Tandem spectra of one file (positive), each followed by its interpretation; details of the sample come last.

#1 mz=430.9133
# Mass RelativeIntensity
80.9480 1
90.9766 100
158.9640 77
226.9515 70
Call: Reads as salt cluster ion (C6H6O12Na7+). Retention 330 s.

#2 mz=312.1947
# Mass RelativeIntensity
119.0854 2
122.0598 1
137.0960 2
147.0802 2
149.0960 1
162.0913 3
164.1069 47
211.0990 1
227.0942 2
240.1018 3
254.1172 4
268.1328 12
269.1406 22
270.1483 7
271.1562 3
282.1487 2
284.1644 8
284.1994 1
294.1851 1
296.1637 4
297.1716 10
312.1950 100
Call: Tentatively CC1=CC(=O)C(C(C)C)=CC1=Nc1cc(C(C)C)c(O)cc1C or a related isomer (C20H25NO2, [M+H]+). Retention 327 s.
Peak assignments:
- 312.1950: C20H26NO2+ (precursor)
- 297.1716: C19H23NO2+•
- 296.1637: C19H22NO2+ loss of CH4
- 284.1644: C18H22NO2+ loss of C2H4
- 282.1487: C18H20NO2+ loss of C2H6
- 270.1483: C17H20NO2+ loss of C3H6
- 269.1406: C17H19NO2+•
- 268.1328: C17H18NO2+ loss of C3H8
- 254.1172: C16H16NO2+ loss of C4H10
- 240.1018: C15H14NO2+ loss of C5H12
- 164.1069: C10H14NO+
- 162.0913: C10H12NO+
- 147.0802: C10H11O+
- 137.0960: C9H13O+
Ranked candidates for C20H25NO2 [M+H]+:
- CC1=CC(=O)C(C(C)C)=CC1=Nc1cc(C(C)C)c(O)cc1C 41%
- not listed 59%

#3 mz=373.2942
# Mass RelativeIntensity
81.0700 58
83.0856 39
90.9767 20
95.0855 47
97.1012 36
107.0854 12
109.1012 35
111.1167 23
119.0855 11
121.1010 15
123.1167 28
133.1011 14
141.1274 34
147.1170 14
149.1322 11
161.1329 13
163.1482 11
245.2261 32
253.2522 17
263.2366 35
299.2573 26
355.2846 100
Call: A weak lead: MG 18:1;O, C21H40O5, [M+H]+. Retention 327 s.
Peak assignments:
- 355.2846: C21H39O4+ loss of H2O
- 299.2573: C18H35O3+ loss of C3H6O2
- 263.2366: C18H31O+
- 253.2522: C17H33O+
- 245.2261: C18H29+
- 163.1482: C12H19+
- 161.1329: C12H17+
- 149.1322: C11H17+
- 147.1170: C11H15+
- 141.1274: C9H17O+
- 133.1011: C10H13+
- 123.1167: C9H15+
- 121.1010: C9H13+
- 119.0855: C9H11+
- 111.1167: C8H15+
- 109.1012: C8H13+
- 107.0854: C8H11+
- 97.1012: C7H13+
- 95.0855: C7H11+
- 83.0856: C6H11+
- 81.0700: C6H9+

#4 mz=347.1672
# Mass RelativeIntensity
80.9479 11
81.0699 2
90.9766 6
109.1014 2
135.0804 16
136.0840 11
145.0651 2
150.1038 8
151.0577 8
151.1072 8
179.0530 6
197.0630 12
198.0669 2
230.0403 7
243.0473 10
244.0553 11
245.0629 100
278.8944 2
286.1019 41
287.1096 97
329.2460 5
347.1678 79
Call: Low-mass fragments fit 151.1072 C5H15N2O3+, 135.0804 C9H11O+. Ranked ion formulas (unconfirmed): C20H27O3S+ (76% of fragment height). Retention 333 s.

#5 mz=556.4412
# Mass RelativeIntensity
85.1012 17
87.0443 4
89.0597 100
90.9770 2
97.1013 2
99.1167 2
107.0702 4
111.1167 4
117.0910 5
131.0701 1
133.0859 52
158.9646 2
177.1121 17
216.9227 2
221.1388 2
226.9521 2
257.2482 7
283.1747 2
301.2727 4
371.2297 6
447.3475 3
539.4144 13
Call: Tentatively Octaethylene glycol monododecyl ether, CCCCCCCCCCCCOCCOCCOCCOCCOCCOCCOCCOCCO or a related isomer (C28H58O9, [M+NH4]+). Class: Organooxygen compounds. Retention 345 s.
Peak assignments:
- 539.4144: C28H59O9+ loss of NH3
- 301.2727: C18H37O3+
- 257.2482: C16H33O2+
- 177.1121: C8H17O4+
- 133.0859: C6H13O3+
- 117.0910: C6H13O2+
- 111.1167: C8H15+
- 89.0597: C4H9O2+
- 87.0443: C4H7O2+
- 85.1012: C6H13+
Ranked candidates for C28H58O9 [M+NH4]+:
- Octaethylene glycol monododecyl ether, CCCCCCCCCCCCOCCOCCOCCOCCOCCOCCOCCOCCO 58%
- not listed 42%

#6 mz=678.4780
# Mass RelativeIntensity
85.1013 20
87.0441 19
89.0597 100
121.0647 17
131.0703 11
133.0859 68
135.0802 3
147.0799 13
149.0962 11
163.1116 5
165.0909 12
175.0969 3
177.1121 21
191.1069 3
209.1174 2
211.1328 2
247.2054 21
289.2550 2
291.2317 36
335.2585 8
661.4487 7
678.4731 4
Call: Tentatively CCCCCCCCCc1ccc(OCCOCCOCCOCCOCCOCCOCCOCCOCCOCCO)cc1 or a related isomer (C35H64O11, [M+NH4]+). Class: Phenol ethers. Retention 334 s.
Peak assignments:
- 678.4731: C35H68NO11+ (precursor)
- 661.4487: C35H65O11+ loss of NH3
- 335.2585: C21H35O3+
- 291.2317: C19H31O2+
- 247.2054: C17H27O+
- 177.1121: C8H17O4+
- 165.0909: C10H13O2+
- 163.1116: C11H15O+
- 149.0962: C10H13O+
- 147.0799: C10H11O+
- 133.0859: C6H13O3+
- 131.0703: C6H11O3+
- 121.0647: C8H9O+
- 89.0597: C4H9O2+
- 87.0441: C4H7O2+
- 85.1013: C6H13+
Ranked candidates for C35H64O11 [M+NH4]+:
- CCCCCCCCCc1ccc(OCCOCCOCCOCCOCCOCCOCCOCCOCCOCCO)cc1 18%
- CCCCCCC(C)(C)c1ccc(OCCOCCOCCOCCOCCOCCOCCOCCOCCOCCO)cc1 14%
- CC(C)CC(C)CC(C)c1ccc(OCCOCCOCCOCCOCCOCCOCCOCCOCCOCCO)cc1 6%
- not listed 62%

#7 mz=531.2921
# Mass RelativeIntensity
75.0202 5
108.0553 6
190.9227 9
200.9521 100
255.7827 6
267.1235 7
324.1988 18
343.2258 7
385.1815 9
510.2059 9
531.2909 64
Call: Tentative composition C28H44NaO8+. Another ion of the same compound would help confirm this. Retention 342 s.

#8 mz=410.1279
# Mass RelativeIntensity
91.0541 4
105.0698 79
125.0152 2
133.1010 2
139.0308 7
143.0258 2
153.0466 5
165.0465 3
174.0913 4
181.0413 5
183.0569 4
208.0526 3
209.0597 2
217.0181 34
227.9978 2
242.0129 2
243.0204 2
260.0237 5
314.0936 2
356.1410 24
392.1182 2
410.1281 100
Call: Ion C21H26Cl2NO3+, likely [M+H]+ of C21H25Cl2NO3; structure open. Retention 339 s.
Peak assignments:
- 410.1281: C21H26Cl2NO3+ (precursor)
- 356.1410: C21H23ClNO2+ loss of H3ClO
- 260.0237: C11H12Cl2NO2+
- 217.0181: C10H11Cl2O+
- 183.0569: C10H12ClO+
- 181.0413: C10H10ClO+
- 174.0913: C11H12NO+
- 165.0465: C10H10Cl+
- 153.0466: C9H10Cl+
- 139.0308: C8H8Cl+
- 105.0698: C8H9+
- 91.0541: C7H7+

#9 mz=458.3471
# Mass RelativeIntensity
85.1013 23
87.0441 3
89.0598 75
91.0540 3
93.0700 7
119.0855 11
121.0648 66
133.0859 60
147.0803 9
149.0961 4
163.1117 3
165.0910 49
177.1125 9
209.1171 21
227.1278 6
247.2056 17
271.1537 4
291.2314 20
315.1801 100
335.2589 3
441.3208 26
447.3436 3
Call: Tentatively CCCCCCCCCc1ccc(OCCOCCOCCOCCOCCO)cc1 or a related isomer (C25H44O6, [M+NH4]+). Class: Benzene and substituted derivatives. Retention 337 s.
Peak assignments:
- 441.3208: C25H45O6+ loss of NH3
- 315.1801: C16H27O6+
- 247.2056: C17H27O+
- 227.1278: C12H19O4+
- 209.1171: C12H17O3+
- 165.0910: C10H13O2+
- 147.0803: C10H11O+
- 121.0648: C8H9O+
- 119.0855: C9H11+
- 93.0700: C7H9+
- 85.1013: C6H13+
Ranked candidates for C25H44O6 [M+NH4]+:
- CCCCCCC(C)(C)c1ccc(OCCOCCOCCOCCOCCO)cc1 28%
- CCCCCCCCCc1ccc(OCCOCCOCCOCCOCCO)cc1 14%
- not listed 58%

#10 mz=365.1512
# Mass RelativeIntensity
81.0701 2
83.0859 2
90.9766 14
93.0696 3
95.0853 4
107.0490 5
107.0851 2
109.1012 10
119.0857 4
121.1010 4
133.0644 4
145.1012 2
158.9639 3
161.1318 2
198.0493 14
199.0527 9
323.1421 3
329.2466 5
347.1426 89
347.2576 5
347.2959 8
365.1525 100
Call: Tentative composition C21H26KO3+. Another ion of the same compound would help confirm this. Retention 326 s.

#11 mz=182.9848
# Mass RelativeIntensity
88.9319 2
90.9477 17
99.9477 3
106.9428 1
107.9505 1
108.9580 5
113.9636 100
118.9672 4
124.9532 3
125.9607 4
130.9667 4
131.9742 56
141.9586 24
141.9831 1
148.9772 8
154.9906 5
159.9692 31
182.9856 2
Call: Reads as inorganic or metal-containing ion. Retention 347 s.

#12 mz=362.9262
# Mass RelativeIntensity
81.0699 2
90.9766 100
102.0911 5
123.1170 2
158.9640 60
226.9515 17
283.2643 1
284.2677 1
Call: Reads as salt cluster ion (C2H9O10SNa6+). Retention 344 s.

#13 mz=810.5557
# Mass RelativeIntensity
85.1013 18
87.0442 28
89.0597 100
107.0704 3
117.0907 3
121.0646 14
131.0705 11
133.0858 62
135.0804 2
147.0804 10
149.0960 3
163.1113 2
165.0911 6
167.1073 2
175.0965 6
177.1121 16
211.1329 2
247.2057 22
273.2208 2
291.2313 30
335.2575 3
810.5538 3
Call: Tentatively CCCCCCCCCc1ccc(OCCOCCOCCOCCOCCOCCOCCOCCOCCOCCOCCOCCOCCO)cc1 or a related isomer (C41H76O14, [M+NH4]+). Retention 331 s.
Peak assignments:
- 810.5538: C41H80NO14+ (precursor)
- 291.2313: C19H31O2+
- 247.2057: C17H27O+
- 177.1121: C8H17O4+
- 175.0965: C8H15O4+
- 165.0911: C10H13O2+
- 147.0804: C10H11O+
- 133.0858: C6H13O3+
- 131.0705: C6H11O3+
- 121.0646: C8H9O+
- 89.0597: C4H9O2+
- 87.0442: C4H7O2+
- 85.1013: C6H13+
Ranked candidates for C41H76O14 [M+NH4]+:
- CCCCCCCCCc1ccc(OCCOCCOCCOCCOCCOCCOCCOCCOCCOCCOCCOCCOCCO)cc1 23%
- CCCCCCC(C)(C)c1ccc(OCCOCCOCCOCCOCCOCCOCCOCCOCCOCCOCCOCCOCCO)cc1 5%
- CCC(C)CCC(CC)c1ccc(OCCOCCOCCOCCOCCOCCOCCOCCOCCOCCOCCOCCOCCO)cc1 5%
- CCCCCC(C)(CC)c1ccc(OCCOCCOCCOCCOCCOCCOCCOCCOCCOCCOCCOCCOCCO)cc1 3%
- not listed 64%

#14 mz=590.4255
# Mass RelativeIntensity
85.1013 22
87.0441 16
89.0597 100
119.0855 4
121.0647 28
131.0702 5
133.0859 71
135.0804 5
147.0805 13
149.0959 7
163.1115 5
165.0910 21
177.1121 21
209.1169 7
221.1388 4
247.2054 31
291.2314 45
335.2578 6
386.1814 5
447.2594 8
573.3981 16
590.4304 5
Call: Tentatively CCCCCCCCCc1ccc(OCCOCCOCCOCCOCCOCCOCCOCCO)cc1 or a related isomer (C31H56O9, [M+NH4]+). Class: Phenol ethers. Retention 335 s.
Peak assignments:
- 590.4304: C31H60NO9+ (precursor)
- 573.3981: C31H57O9+ loss of NH3
- 447.2594: C22H39O9+
- 291.2314: C19H31O2+
- 247.2054: C17H27O+
- 209.1169: C12H17O3+
- 165.0910: C10H13O2+
- 163.1115: C11H15O+
- 149.0959: C10H13O+
- 147.0805: C10H11O+
- 135.0804: C9H11O+
- 131.0702: C6H11O3+
- 121.0647: C8H9O+
- 87.0441: C4H7O2+
- 85.1013: C6H13+
Ranked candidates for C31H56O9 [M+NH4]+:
- CCCCCCCCCc1ccc(OCCOCCOCCOCCOCCOCCOCCOCCO)cc1 30%
- CCCCCCC(C)(C)c1ccc(OCCOCCOCCOCCOCCOCCOCCOCCO)cc1 20%
- not listed 50%

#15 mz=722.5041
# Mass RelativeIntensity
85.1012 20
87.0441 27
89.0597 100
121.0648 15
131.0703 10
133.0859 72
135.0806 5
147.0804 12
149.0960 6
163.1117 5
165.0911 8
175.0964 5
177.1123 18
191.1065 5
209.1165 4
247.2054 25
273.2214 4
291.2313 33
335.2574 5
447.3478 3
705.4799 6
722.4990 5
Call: Tentatively CCCCCCCCCc1ccc(OCCOCCOCCOCCOCCOCCOCCOCCOCCOCCOCCO)cc1 or a related isomer (C37H68O12, [M+NH4]+). Class: Phenol ethers. Retention 332 s.
Peak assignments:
- 722.4990: C37H72NO12+ (precursor)
- 705.4799: C37H69O12+ loss of NH3
- 335.2574: C21H35O3+
- 291.2313: C19H31O2+
- 273.2214: C19H29O+
- 247.2054: C17H27O+
- 209.1165: C12H17O3+
- 191.1065: C12H15O2+
- 177.1123: C8H17O4+
- 175.0964: C8H15O4+
- 165.0911: C10H13O2+
- 163.1117: C11H15O+
- 149.0960: C10H13O+
- 147.0804: C10H11O+
- 135.0806: C9H11O+
- 133.0859: C6H13O3+
- 131.0703: C6H11O3+
- 121.0648: C8H9O+
- 89.0597: C4H9O2+
- 87.0441: C4H7O2+
- 85.1012: C6H13+
Ranked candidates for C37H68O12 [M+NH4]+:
- CCCCCCCCCc1ccc(OCCOCCOCCOCCOCCOCCOCCOCCOCCOCCOCCO)cc1 37%
- CCCCCCC(C)(C)c1ccc(OCCOCCOCCOCCOCCOCCOCCOCCOCCOCCOCCO)cc1 11%
- CCC(C)CCC(CC)c1ccc(OCCOCCOCCOCCOCCOCCOCCOCCOCCOCCOCCO)cc1 6%
- not listed 46%

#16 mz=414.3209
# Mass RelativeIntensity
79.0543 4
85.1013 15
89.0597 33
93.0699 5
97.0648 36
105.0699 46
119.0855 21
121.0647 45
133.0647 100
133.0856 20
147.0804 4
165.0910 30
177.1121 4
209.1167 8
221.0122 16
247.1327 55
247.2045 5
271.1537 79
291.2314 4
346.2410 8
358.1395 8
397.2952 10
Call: Ion C23H44NO5+, likely [M+NH4]+ of C23H40O5; structure open. Retention 339 s.
Peak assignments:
- 397.2952: C23H41O5+ loss of NH3
- 271.1537: C14H23O5+
- 209.1167: C12H17O3+
- 165.0910: C10H13O2+
- 133.0647: C9H9O+
- 121.0647: C8H9O+
- 119.0855: C9H11+
- 105.0699: C8H9+
- 97.0648: C6H9O+
- 93.0699: C7H9+
- 85.1013: C6H13+
Ranked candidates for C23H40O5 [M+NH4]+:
- nonoxynol 4, CCCCCCCCCc1ccc(OCCOCCOCCOCCO)cc1 28%
- CCCCCCC(C)(C)c1ccc(OCCOCCOCCOCCO)cc1 24%
- not listed 48%

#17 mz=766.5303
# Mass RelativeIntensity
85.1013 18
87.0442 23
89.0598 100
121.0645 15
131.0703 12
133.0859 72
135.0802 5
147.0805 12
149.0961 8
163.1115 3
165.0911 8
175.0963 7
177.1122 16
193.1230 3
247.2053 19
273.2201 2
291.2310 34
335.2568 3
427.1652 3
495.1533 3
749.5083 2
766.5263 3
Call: Tentatively CCCCCCCCCc1ccc(OCCOCCOCCOCCOCCOCCOCCOCCOCCOCCOCCOCCO)cc1 or a related isomer (C39H72O13, [M+NH4]+). Retention 332 s.
Peak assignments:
- 766.5263: C39H76NO13+ (precursor)
- 291.2310: C19H31O2+
- 247.2053: C17H27O+
- 177.1122: C8H17O4+
- 175.0963: C8H15O4+
- 165.0911: C10H13O2+
- 149.0961: C10H13O+
- 147.0805: C10H11O+
- 135.0802: C9H11O+
- 133.0859: C6H13O3+
- 131.0703: C6H11O3+
- 121.0645: C8H9O+
- 89.0598: C4H9O2+
- 87.0442: C4H7O2+
- 85.1013: C6H13+
Ranked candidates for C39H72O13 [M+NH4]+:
- CCCCCCCCCc1ccc(OCCOCCOCCOCCOCCOCCOCCOCCOCCOCCOCCOCCO)cc1 33%
- CCCCCCC(C)(C)c1ccc(OCCOCCOCCOCCOCCOCCOCCOCCOCCOCCOCCOCCO)cc1 4%
- not listed 63%

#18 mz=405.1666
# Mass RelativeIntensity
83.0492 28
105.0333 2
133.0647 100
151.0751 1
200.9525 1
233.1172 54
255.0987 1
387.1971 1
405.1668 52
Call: Tentative composition C23H26NaO5+. This scan alone may not settle the call. Retention 336 s.
Peak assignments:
- 405.1668: C23H26NaO5+ (precursor)
- 233.1172: C14H17O3+
- 133.0647: C9H9O+
- 83.0492: C5H7O+
Ranked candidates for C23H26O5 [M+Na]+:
- COc1ccc(C2CC(=O)c3c(OC)cc(OC)c(CC=C(C)C)c3O2)cc1 11%
- not listed 89%

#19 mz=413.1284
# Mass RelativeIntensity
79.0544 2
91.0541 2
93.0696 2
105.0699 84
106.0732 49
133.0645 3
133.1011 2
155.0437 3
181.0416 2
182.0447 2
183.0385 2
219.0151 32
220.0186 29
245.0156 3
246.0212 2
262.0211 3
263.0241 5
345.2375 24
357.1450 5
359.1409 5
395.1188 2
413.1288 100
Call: Low-mass fragments fit 105.0699 C8H9+. Retention 340 s.

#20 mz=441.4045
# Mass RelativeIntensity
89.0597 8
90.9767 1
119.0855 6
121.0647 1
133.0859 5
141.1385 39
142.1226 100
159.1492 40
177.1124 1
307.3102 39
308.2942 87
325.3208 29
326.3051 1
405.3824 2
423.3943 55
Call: Tentatively N-[2-(hexanoylamino)ethyl]-12-hydroxyoctadecanamide, CCCCCCC(O)CCCCCCCCCCC(=O)NCCNC(=O)CCCCC or a related isomer (C26H52N2O3, [M+H]+). Class: Fatty Acyls. Retention 338 s.
Peak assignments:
- 423.3943: C26H51N2O2+ loss of H2O
- 325.3208: C20H41N2O+
- 308.2942: C20H38NO+
- 307.3102: C20H39N2+
- 159.1492: C8H19N2O+
- 142.1226: C8H16NO+
- 141.1385: C8H17N2+
- 119.0855: C9H11+
Ranked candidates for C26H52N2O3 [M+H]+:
- N-[2-(hexanoylamino)ethyl]-12-hydroxyoctadecanamide, CCCCCCC(O)CCCCCCCCCCC(=O)NCCNC(=O)CCCCC 63%
- not listed 37%

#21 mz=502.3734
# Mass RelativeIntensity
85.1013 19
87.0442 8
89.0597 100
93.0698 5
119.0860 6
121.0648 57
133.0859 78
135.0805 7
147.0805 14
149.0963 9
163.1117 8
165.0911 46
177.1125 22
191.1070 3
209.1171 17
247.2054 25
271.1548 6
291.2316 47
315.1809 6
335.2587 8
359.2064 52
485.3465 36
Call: Tentatively CCCCCCCCCc1ccc(OCCOCCOCCOCCOCCOCCO)cc1 or a related isomer (C27H48O7, [M+NH4]+). Class: Benzene and substituted derivatives. Retention 338 s.
Peak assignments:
- 485.3465: C27H49O7+ loss of NH3
- 359.2064: C18H31O7+
- 315.1809: C16H27O6+
- 271.1548: C14H23O5+
- 247.2054: C17H27O+
- 209.1171: C12H17O3+
- 165.0911: C10H13O2+
- 163.1117: C11H15O+
- 149.0963: C10H13O+
- 147.0805: C10H11O+
- 135.0805: C9H11O+
- 121.0648: C8H9O+
- 119.0860: C9H11+
- 93.0698: C7H9+
- 87.0442: C4H7O2+
- 85.1013: C6H13+
Ranked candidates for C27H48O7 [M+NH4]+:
- CCCCCCC(C)(C)c1ccc(OCCOCCOCCOCCOCCOCCO)cc1 21%
- CCCCCCCCCc1ccc(OCCOCCOCCOCCOCCOCCO)cc1 14%
- not listed 65%

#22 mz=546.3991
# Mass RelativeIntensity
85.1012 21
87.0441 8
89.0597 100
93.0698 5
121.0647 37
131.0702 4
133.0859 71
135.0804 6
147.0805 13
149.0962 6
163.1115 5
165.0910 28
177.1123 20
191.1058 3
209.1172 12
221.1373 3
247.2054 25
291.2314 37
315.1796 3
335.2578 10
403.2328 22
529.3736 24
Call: Tentatively CCCCCCCCCc1ccc(OCCOCCOCCOCCOCCOCCOCCO)cc1 or a related isomer (C29H52O8, [M+NH4]+). Class: Benzene and substituted derivatives. Retention 336 s.
Peak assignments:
- 529.3736: C29H53O8+ loss of NH3
- 403.2328: C20H35O8+
- 291.2314: C19H31O2+
- 247.2054: C17H27O+
- 209.1172: C12H17O3+
- 165.0910: C10H13O2+
- 163.1115: C11H15O+
- 149.0962: C10H13O+
- 147.0805: C10H11O+
- 135.0804: C9H11O+
- 121.0647: C8H9O+
- 93.0698: C7H9+
- 87.0441: C4H7O2+
- 85.1012: C6H13+
Ranked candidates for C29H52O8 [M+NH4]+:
- CCCCCCCCCc1ccc(OCCOCCOCCOCCOCCOCCOCCO)cc1 22%
- CCCCCCC(C)(C)c1ccc(OCCOCCOCCOCCOCCOCCOCCO)cc1 18%
- not listed 60%

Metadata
Organism or sample type: Homo sapiens
Acquired on: Q Exactive
Sample metadata: method: C18 reverse phase, ESI positive, Q Exactive; clinical group: no disease reported; extract: methanol-water (1:1); material: tooth powder
Dataset: phase2 1000 teeth
Repository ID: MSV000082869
